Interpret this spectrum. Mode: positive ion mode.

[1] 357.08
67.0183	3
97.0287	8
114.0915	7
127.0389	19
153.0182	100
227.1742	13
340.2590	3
Low-mass fragments fit 127.0389 C6H7O3+, 114.0915 C6H12NO+, 97.0287 C5H5O2+. Retention time: 70 s.

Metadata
Organism: Euphorbiaceae
MS platform: Q-Exactive Plus
Preparation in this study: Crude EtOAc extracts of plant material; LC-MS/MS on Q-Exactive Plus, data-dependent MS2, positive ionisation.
This injection: material: plant crude extract; extract: ethyl acetate; method: Q-Exactive Plus, ddMS2, positive mode; setting: New Caledonia
Dataset: New Caledonian Euphorbiaceae part2
MassIVE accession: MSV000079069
